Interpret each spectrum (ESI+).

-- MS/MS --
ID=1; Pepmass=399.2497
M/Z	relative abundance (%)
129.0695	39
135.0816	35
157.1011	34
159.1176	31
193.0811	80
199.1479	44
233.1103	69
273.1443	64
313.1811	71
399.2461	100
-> Fragments with one fitting formula: 159.1176 C12H15+, 157.1011 C12H13+, 135.0816 C9H11O+. Observed at 431 s.

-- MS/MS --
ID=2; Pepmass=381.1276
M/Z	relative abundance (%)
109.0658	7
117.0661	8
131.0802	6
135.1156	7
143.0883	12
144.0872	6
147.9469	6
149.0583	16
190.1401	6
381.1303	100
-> Ion formula probably C20H22NaO6+. This ion alone may not settle the call. Observed at 338 s.

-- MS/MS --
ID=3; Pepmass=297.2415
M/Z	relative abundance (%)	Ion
95.0862	30	C7H11+
105.0208	7
107.0847	8	C8H11+
109.1027	10
113.0570	8
121.1004	9	C9H13+
169.1557	23
183.1371	100	C11H19O2+
184.1409	22
251.2387	8	C17H31O+ (loss of CH2O2)
-> C18H33O3+; most likely C18H32O3 as [M+H]+. No structure assigned. Observed at 393 s.

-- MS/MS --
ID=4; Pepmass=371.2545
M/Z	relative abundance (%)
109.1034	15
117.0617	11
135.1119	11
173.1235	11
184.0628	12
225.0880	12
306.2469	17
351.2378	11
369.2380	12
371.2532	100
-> Fragments with one fitting formula: 135.1119 C5H15N2O2+. Observed at 417 s.

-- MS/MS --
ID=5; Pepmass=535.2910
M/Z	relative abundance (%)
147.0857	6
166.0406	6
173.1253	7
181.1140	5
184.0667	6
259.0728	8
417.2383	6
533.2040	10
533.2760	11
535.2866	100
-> No confident match or formula. Observed at 336 s.

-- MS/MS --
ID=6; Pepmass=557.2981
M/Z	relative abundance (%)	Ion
95.0810	8
97.0984	17
109.1101	13
109.1285	8
140.0731	11
184.0541	8
239.2398	41
240.2380	9
313.2742	100	C19H37O3+
314.2834	14
-> Likely the lipid SQMG 16:0 (C25H48O11S, [M+H]+). Observed at 359 s.

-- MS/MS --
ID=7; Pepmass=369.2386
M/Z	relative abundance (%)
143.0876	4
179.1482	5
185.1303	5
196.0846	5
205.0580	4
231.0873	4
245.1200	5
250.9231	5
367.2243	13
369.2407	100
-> Ion formula C22H34NaO3+; adduct and structure open. This ion alone may not settle the call. Observed at 400 s.

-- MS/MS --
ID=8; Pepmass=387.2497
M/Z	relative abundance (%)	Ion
131.0820	15
145.1027	24	C11H13+
149.0948	18	C8H14NaO+
159.1163	27	C12H15+
207.0330	24
225.0423	17
341.2077	100	C20H30NaO3+ (loss of C2H6O)
342.2149	32
385.1959	18
385.2285	15
-> Ion formula probably C22H36NaO4+. Observed at 396 s.

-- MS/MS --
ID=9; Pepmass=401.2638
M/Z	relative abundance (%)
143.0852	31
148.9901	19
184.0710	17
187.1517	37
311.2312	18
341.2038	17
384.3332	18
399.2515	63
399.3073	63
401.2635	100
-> Ion formula probably C23H38NaO4+. This ion alone may not settle the call. Observed at 423 s.

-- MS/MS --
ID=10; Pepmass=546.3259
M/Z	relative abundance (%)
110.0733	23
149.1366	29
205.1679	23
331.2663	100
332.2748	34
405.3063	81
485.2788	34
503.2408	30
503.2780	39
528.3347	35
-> Precursor loses C2H8NO4P to 405.3063. Observed at 320 s.

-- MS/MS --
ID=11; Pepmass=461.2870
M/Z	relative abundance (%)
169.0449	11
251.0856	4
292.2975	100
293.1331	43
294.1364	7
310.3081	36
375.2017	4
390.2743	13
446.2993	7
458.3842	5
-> Ion formula probably C25H42NaO6+. This scan alone may not settle the call. Observed at 381 s.

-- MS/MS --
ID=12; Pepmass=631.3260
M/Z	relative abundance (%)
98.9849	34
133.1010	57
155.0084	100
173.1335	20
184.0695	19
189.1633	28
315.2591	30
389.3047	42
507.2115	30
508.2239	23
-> Fragments with one fitting formula: 173.1335 C13H17+, 133.1010 C10H13+. Observed at 365 s.

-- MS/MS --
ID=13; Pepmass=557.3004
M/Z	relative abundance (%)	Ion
109.1017	14	C8H13+
168.0770	20
239.2068	12
239.2356	89	C16H31O+
240.2385	15
257.2412	19
275.2625	12
313.2197	12	C18H33O2S+
313.2740	100	C19H37O3+
314.2804	29
-> C25H49O11S+; most likely C25H48O11S as [M+H]+. No structure assigned. Observed at 359 s.

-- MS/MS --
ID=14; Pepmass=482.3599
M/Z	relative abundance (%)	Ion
104.1075	65	C5H14NO+
112.9913	12
124.9862	15
131.0802	12
166.0656	11
172.1046	9
184.0743	100
189.0239	12
311.1969	14	C14H32O5P+
482.3545	43
-> C24H53NO6P+; most likely C24H52NO6P as [M+H]+. No structure assigned. This scan alone may not settle the call. Observed at 410 s.

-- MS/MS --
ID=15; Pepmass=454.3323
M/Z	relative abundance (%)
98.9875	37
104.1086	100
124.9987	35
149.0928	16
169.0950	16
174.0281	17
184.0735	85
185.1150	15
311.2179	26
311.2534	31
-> Ion formula C22H49NO6P+; adduct and structure open. This scan alone may not settle the call. Observed at 337 s.

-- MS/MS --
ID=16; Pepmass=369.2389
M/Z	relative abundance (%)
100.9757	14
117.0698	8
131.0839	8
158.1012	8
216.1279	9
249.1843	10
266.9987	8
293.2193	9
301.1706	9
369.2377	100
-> Ion formula probably C22H34NaO3+. This ion alone may not settle the call. Observed at 413 s.

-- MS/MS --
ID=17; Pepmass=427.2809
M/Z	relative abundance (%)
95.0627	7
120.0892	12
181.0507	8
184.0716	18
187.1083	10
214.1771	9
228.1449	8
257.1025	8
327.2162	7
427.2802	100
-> Unknown. Observed at 429 s.

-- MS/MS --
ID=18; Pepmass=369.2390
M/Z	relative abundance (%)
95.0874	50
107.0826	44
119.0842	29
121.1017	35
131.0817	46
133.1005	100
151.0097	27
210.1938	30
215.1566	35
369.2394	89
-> Fragments with one fitting formula: 121.1017 C9H13+. Observed at 383 s.

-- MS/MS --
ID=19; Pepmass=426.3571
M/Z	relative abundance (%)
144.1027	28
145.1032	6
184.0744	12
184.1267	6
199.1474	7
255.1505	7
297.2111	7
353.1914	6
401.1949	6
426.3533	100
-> Formula candidates: C25H48NO4+ 0.26. Observed at 393 s.

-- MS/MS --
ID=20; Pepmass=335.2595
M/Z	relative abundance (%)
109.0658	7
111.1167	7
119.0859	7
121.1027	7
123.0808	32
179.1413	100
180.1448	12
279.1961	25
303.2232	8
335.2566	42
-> Ion formula probably C21H35O3+. This scan alone may not settle the call. Observed at 420 s.

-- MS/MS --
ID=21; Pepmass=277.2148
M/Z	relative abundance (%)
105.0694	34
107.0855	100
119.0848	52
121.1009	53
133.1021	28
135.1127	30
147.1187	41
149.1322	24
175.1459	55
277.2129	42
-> Ion formula probably C18H29O2+. Much of the strong signal is not assigned to this ion. Observed at 408 s.

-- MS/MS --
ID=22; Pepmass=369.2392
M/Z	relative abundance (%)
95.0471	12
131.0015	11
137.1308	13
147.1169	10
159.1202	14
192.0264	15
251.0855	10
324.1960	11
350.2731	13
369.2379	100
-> Ion formula probably C22H34NaO3+. This ion alone may not settle the call. Observed at 412 s.

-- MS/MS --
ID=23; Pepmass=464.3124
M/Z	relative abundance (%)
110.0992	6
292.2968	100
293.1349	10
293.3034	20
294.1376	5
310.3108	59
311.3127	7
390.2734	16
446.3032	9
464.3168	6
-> Ion formula C23H47NO6P+; adduct and structure open. This scan alone may not settle the call. Observed at 382 s.

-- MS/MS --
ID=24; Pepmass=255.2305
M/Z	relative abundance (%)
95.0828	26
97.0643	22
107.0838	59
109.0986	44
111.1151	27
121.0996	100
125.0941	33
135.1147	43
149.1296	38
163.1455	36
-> Ion formula C16H31O2+; adduct and structure open. This scan alone may not settle the call. Much of the strong signal is not assigned to this ion. Observed at 436 s.

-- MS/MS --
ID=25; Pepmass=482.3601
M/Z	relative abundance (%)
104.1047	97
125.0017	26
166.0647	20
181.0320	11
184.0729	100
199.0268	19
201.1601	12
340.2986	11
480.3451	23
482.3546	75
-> Unassigned. Observed at 414 s.

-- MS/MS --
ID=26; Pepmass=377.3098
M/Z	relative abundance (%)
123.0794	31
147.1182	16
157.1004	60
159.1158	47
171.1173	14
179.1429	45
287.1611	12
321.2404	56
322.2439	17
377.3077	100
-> Fragments with one fitting formula: 171.1173 C13H15+, 147.1182 C11H15+. Observed at 432 s.

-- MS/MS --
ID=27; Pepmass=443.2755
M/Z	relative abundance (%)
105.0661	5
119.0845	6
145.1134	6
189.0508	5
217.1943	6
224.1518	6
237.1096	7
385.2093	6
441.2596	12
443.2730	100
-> Ion formula probably C25H40NaO5+. This ion alone may not settle the call. Observed at 383 s.

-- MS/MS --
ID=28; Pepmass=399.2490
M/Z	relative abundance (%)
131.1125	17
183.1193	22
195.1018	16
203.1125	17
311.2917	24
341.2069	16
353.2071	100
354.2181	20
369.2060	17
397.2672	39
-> Ion formula probably C23H36NaO4+. This scan alone may not settle the call. Much of the strong signal is not assigned to this ion. Observed at 429 s.

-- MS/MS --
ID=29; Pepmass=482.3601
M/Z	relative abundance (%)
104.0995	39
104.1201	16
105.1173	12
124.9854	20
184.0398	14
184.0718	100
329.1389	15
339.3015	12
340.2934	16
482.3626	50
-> Ion formula C24H53NO6P+; adduct and structure open. This scan alone may not settle the call. Observed at 409 s.

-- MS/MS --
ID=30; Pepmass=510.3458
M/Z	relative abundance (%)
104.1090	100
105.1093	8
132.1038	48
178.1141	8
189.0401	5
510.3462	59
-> Ion formula C28H48NO7+; adduct and structure open. This scan alone may not settle the call. Much of the strong signal is not assigned to this ion. Observed at 325 s.

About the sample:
Sample origin: Oculina patagonica
Mass spectrometer: maXis
Treatment: coral with the two vibrios in the same membrane
Method: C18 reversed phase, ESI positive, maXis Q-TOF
Material: coral tissue
Setting: 20 °C
Data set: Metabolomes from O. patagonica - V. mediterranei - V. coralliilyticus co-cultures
